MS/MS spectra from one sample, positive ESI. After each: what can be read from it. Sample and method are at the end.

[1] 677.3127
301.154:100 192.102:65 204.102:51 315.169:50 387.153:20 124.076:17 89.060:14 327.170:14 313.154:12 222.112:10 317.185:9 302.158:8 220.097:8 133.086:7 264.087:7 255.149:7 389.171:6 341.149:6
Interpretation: Low-mass fragments fit 124.076 C7H10NO+, 89.060 C4H9O2+. Retention 4.7 min.

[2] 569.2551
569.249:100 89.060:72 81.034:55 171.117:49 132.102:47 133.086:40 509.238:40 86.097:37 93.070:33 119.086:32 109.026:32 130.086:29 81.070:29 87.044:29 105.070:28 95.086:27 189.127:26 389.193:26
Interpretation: Losses from the precursor: C6H12O6 to 389.193. Low-mass fragments fit 171.117 C13H15+, 132.102 C6H14NO2+, 130.086 C6H12NO2+, 119.086 C9H11+, 105.070 C8H9+, 95.086 C7H11+, 93.070 C7H9+, 89.060 C4H9O2+, 87.044 C4H7O2+, 86.097 C5H12N+, 81.070 C6H9+, 81.034 C5H5O+. Retention 4.8 min.

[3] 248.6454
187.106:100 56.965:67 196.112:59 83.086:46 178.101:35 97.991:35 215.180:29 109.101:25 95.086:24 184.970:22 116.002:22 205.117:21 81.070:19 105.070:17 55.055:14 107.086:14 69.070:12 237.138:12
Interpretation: Unassigned. Retention 4.9 min.

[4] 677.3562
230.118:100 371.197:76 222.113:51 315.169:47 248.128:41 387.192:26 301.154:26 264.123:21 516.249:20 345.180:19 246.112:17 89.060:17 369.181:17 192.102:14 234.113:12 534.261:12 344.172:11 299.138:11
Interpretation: Low-mass fragments fit 89.060 C4H9O2+. Formula candidates: C35H54N2O9P+ (score 0.11, explains 100%). Retention 4.9 min.

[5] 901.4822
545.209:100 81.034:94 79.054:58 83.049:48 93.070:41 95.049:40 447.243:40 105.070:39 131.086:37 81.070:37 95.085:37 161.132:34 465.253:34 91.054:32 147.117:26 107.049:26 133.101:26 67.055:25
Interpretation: Low-mass fragments fit 161.132 C12H17+, 147.117 C11H15+, 131.086 C10H11+, 107.049 C7H7O+, 105.070 C8H9+, 95.085 C7H11+, 95.049 C6H7O+, 93.070 C7H9+, 91.054 C7H7+, 83.049 C5H7O+, 81.070 C6H9+, 81.034 C5H5O+, 79.054 C6H7+, 67.055 C5H7+. Retention 4.9 min.

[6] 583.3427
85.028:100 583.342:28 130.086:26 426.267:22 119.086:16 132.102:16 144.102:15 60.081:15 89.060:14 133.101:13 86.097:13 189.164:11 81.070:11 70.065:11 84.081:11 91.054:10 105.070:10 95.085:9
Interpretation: Low-mass fragments fit 144.102 C7H14NO2+, 132.102 C6H14NO2+, 130.086 C6H12NO2+, 119.086 C9H11+, 105.070 C8H9+, 95.085 C7H11+, 91.054 C7H7+, 89.060 C4H9O2+, 86.097 C5H12N+, 85.028 C4H5O2+, 84.081 C5H10N+, 81.070 C6H9+, 70.065 C4H8N+, 60.081 C3H10N+. Retention 5.1 min.

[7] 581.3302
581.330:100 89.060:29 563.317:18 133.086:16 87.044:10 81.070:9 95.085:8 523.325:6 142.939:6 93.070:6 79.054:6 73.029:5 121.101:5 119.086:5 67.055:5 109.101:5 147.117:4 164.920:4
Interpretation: Likely formula C29H50O10 ([M+Na]+, ion C29H50NaO10+). Another ion of the same compound would help confirm this. Retention 5.1 min.
Assigned peaks: 581.330 precursor; 563.317 C29H48NaO9+ loss of H2O; 147.117 C11H15+; 121.101 C9H13+; 119.086 C9H11+; 109.101 C8H13+; 95.085 C7H11+; 93.070 C7H9+; 89.060 C4H9O2+; 87.044 C4H7O2+; 81.070 C6H9+; 79.054 C6H7+; 73.029 C3H5O2+; 67.055 C5H7+

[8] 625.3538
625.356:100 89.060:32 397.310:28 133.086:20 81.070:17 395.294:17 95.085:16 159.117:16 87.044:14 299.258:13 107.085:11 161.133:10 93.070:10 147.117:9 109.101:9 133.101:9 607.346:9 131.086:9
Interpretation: Low-mass fragments fit 161.133 C12H17+, 159.117 C12H15+, 147.117 C11H15+, 131.086 C10H11+, 109.101 C8H13+, 107.085 C8H11+, 95.085 C7H11+, 93.070 C7H9+, 89.060 C4H9O2+, 87.044 C4H7O2+, 81.070 C6H9+. Formula candidates: C28H53N2O13+ (score 0.47, explains 100%). Retention 5.2 min.

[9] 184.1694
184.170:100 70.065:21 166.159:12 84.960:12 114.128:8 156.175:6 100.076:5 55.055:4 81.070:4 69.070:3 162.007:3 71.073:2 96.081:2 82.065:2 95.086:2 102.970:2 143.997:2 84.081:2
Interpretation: Likely formula C11H21NO ([M+H]+, ion C11H22NO+). Retention 5.2 min.
Assigned peaks: 184.170 precursor; 166.159 C11H20N+ loss of H2O; 156.175 C10H22N+ loss of CO; 114.128 C7H16N+ loss of C4H6O; 100.076 C5H10NO+ loss of C6H12; 96.081 C6H10N+ loss of C5H12O; 95.086 C7H11+ loss of C4H11NO; 84.081 C5H10N+ loss of C6H12O; 82.065 C5H8N+ loss of C6H14O; 81.070 C6H9+ loss of C5H13NO; 70.065 C4H8N+ loss of C7H14O; 69.070 C5H9+ loss of C6H13NO; 55.055 C4H7+ loss of C7H15NO

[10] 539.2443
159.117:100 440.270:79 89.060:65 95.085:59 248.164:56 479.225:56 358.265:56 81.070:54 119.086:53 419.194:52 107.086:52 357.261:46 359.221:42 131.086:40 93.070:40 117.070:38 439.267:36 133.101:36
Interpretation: Tentative composition C25H40NaO11+. Another ion of the same compound would help confirm this. Retention 5.2 min.
Assigned peaks: 479.225 C23H36NaO9+ loss of C2H4O2; 439.267 C22H40NaO7+ loss of C3O4; 159.117 C12H15+; 131.086 C10H11+; 119.086 C9H11+; 117.070 C9H9+; 107.086 C8H11+; 95.085 C7H11+; 93.070 C7H9+; 89.060 C4H9O2+; 81.070 C6H9+

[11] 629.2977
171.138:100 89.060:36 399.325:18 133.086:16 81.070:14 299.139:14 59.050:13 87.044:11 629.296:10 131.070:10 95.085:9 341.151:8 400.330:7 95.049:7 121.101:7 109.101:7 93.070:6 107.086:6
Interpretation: Low-mass fragments fit 171.138 C10H19O2+, 131.070 C6H11O3+, 121.101 C9H13+, 109.101 C8H13+, 107.086 C8H11+, 95.085 C7H11+, 95.049 C6H7O+, 93.070 C7H9+, 89.060 C4H9O2+, 87.044 C4H7O2+, 81.070 C6H9+, 59.050 C3H7O+. Retention 5.3 min.

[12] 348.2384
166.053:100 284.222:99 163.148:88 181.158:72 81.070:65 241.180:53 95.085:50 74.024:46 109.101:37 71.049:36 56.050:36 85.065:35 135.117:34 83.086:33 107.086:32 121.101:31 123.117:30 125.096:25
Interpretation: Tentative composition C17H34NO6+. Retention 5.3 min.
Assigned peaks: 284.222 C16H30NO3+ loss of CH2O2 + H2O; 241.180 C14H25O3+ loss of C3H9NO3; 181.158 C12H21O+ loss of C5H13NO5; 163.148 C12H19+ loss of C5H15NO6; 135.117 C10H15+; 125.096 C8H13O+; 123.117 C9H15+; 121.101 C9H13+; 109.101 C8H13+; 107.086 C8H11+; 95.085 C7H11+; 85.065 C5H9O+; 83.086 C6H11+; 81.070 C6H9+; 71.049 C4H7O+

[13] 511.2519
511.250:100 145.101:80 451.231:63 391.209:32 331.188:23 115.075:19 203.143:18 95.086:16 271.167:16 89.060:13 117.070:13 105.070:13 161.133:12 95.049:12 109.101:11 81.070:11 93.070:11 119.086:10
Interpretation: [M+Na]+ of C24H40O10; a weak lead is (4,6,8,10-tetraacetyloxy-7-propylundecan-2-yl) acetate, CCCC(C(CC(C)OC(C)=O)OC(C)=O)C(CC(CC(C)OC(C)=O)OC(C)=O)OC(C)=O or something close to it. Retention 5.3 min.
Possible structures for C24H40O10 [M+Na]+ (probability): (4,6,8,10-tetraacetyloxy-7-propylundecan-2-yl) acetate, CCCC(C(CC(C)OC(C)=O)OC(C)=O)C(CC(CC(C)OC(C)=O)OC(C)=O)OC(C)=O: 0.11; not listed: 0.89
Assigned peaks: 511.250 precursor; 451.231 C22H36NaO8+ loss of C2H4O2; 391.209 C20H32NaO6+ loss of C4H8O4; 331.188 C18H28NaO4+ loss of C6H12O6; 271.167 C16H24NaO2+; 203.143 C14H19O+; 161.133 C12H17+; 145.101 C11H13+; 119.086 C9H11+; 117.070 C9H9+; 115.075 C6H11O2+; 109.101 C8H13+; 105.070 C8H9+; 95.086 C7H11+; 95.049 C6H7O+; 93.070 C7H9+; 89.060 C4H9O2+; 81.070 C6H9+

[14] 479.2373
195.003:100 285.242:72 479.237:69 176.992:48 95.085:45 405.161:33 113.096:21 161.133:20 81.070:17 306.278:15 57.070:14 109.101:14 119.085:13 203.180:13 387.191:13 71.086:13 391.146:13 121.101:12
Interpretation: Likely formula C20H41O9P ([M+Na]+, ion C20H41NaO9P+). Likely class: Glycerophospholipids. Retention 5.4 min.
Assigned peaks: 479.237 precursor; 387.191 C17H33NaO6P+ loss of C3H8O3; 285.242 C17H33O3+ loss of C3H8NaO6P; 203.180 C15H23+; 195.003 C3H9NaO6P+; 176.992 C3H7NaO5P+; 161.133 C12H17+; 121.101 C9H13+; 119.085 C9H11+; 113.096 C7H13O+; 109.101 C8H13+; 95.085 C7H11+; 81.070 C6H9+; 71.086 C5H11+; 57.070 C4H9+

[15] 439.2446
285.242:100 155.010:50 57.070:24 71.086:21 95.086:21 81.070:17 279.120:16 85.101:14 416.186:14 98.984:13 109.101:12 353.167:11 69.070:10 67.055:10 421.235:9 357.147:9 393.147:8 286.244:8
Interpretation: Tentatively the lipid LPG 14:0 (C20H41O9P, [M+H-H2O]+). Retention 5.4 min.
Assigned peaks: 421.235 C20H38O7P+ loss of H2O; 285.242 C17H33O3+ loss of C3H7O5P; 155.010 C3H8O5P+; 109.101 C8H13+; 98.984 H4O4P+; 95.086 C7H11+; 85.101 C6H13+; 81.070 C6H9+; 71.086 C5H11+; 69.070 C5H9+; 67.055 C5H7+; 57.070 C4H9+

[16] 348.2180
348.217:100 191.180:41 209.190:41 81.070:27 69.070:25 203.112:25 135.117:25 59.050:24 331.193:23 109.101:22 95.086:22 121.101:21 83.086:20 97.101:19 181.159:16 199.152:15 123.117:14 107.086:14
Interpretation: Low-mass fragments fit 135.117 C10H15+, 123.117 C9H15+, 121.101 C9H13+, 109.101 C8H13+, 107.086 C8H11+, 97.101 C7H13+, 95.086 C7H11+, 83.086 C6H11+, 81.070 C6H9+, 69.070 C5H9+, 59.050 C3H7O+. Formula candidates: C20H30NO4+ (score 0.47, explains 85%). Retention 5.5 min.

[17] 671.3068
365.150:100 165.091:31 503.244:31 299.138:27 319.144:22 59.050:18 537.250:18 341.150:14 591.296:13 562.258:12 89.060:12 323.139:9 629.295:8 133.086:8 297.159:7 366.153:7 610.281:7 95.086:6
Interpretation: Low-mass fragments fit 95.086 C7H11+, 89.060 C4H9O2+, 59.050 C3H7O+. Retention 5.6 min.

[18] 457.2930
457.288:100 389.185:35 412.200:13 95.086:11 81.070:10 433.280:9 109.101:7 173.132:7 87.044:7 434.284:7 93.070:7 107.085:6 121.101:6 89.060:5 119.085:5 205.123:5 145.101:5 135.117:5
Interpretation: Low-mass fragments fit 173.132 C13H17+, 145.101 C11H13+, 135.117 C10H15+, 121.101 C9H13+, 119.085 C9H11+, 109.101 C8H13+, 107.085 C8H11+, 95.086 C7H11+, 93.070 C7H9+, 89.060 C4H9O2+, 87.044 C4H7O2+, 81.070 C6H9+. Retention 5.7 min.

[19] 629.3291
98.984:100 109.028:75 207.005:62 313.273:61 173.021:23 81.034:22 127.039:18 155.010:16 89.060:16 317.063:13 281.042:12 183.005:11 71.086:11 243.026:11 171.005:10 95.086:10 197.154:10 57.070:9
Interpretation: Formula candidates: C28H54O13P+ (score 0.73, explains 100%); C33H50NaO10+ (score 0.25, explains 100%). If right, neutral C28H53O13P, [M+H]+. Under C28H54O13P+: fragments: 317.063 C9H18O10P+, 313.273 C19H37O3+, 281.042 C9H14O8P+, 243.026 C6H12O8P+, 207.005 C6H8O6P+, 197.154 C12H21O2+, 183.005 C4H8O6P+, 173.021 C3H10O6P+, 171.005 C3H8O6P+, 155.010 C3H8O5P+, 127.039 C6H7O3+, 109.028 C6H5O2+, 98.984 H4O4P+, 95.086 C7H11+, 89.060 C4H9O2+, 81.034 C5H5O+, 71.086 C5H11+, 57.070 C4H9+. Retention 5.7 min.

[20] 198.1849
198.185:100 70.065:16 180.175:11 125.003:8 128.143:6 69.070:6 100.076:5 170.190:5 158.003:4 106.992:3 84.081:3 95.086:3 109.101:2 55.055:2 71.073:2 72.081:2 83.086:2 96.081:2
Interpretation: Likely formula C12H23NO ([M+H]+, ion C12H24NO+). Retention 5.8 min.
Assigned peaks: 198.185 precursor; 180.175 C12H22N+ loss of H2O; 170.190 C11H24N+ loss of CO; 128.143 C8H18N+ loss of C4H6O; 109.101 C8H13+ loss of C4H11NO; 100.076 C5H10NO+ loss of C7H14; 96.081 C6H10N+ loss of C6H14O; 95.086 C7H11+ loss of C5H13NO; 84.081 C5H10N+ loss of C7H14O; 83.086 C6H11+ loss of C6H13NO; 72.081 C4H10N+ loss of C8H14O; 70.065 C4H8N+ loss of C8H16O; 69.070 C5H9+ loss of C7H15NO; 55.055 C4H7+ loss of C8H17NO

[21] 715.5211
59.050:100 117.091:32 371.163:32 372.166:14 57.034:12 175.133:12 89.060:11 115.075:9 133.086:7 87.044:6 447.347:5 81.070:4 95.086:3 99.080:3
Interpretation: Tentative composition C36H75O13+. Another ion of the same compound would help confirm this. Retention 5.8 min.
Assigned peaks: 175.133 C9H19O3+; 117.091 C6H13O2+; 115.075 C6H11O2+; 89.060 C4H9O2+; 87.044 C4H7O2+; 59.050 C3H7O+; 57.034 C3H5O+

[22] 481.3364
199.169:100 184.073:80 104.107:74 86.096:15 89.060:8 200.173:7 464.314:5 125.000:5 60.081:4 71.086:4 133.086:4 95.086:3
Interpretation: Low-mass fragments fit 104.107 C5H14NO+, 89.060 C4H9O2+, 86.096 C5H12N+. Retention 5.9 min.

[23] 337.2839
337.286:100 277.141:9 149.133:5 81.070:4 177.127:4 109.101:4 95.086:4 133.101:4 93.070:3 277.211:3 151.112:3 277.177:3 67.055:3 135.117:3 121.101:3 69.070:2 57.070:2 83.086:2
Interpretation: Low-mass fragments fit 151.112 C10H15O+, 149.133 C11H17+, 135.117 C10H15+, 121.101 C9H13+, 109.101 C8H13+, 95.086 C7H11+, 93.070 C7H9+, 83.086 C6H11+, 81.070 C6H9+, 69.070 C5H9+, 67.055 C5H7+, 57.070 C4H9+. Retention 6.0 min.

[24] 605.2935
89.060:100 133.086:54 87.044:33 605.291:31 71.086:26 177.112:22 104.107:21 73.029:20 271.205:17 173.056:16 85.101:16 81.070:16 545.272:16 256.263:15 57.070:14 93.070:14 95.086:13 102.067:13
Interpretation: Losses from the precursor: C2H4O2 to 545.272. Low-mass fragments fit 173.056 C6H9N2O4+, 104.107 C5H14NO+, 95.086 C7H11+, 93.070 C7H9+, 89.060 C4H9O2+, 87.044 C4H7O2+, 85.101 C6H13+, 81.070 C6H9+, 73.029 C3H5O2+, 71.086 C5H11+, 57.070 C4H9+. Retention 6.0 min.

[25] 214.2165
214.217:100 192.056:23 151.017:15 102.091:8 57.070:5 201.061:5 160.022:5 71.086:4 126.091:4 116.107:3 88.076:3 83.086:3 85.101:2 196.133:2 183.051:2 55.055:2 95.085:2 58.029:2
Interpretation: Likely formula C13H27NO ([M+H]+, ion C13H28NO+). Retention 6.2 min.

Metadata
Organism or sample type: Homo sapiens
MS platform: Q Exactive
Study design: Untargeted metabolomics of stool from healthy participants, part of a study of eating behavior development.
Extract: ethanol-water (9:1)
Material: stool
Method: C18 RP-UHPLC, Q Exactive, positive mode
Clinical group: healthy
Project: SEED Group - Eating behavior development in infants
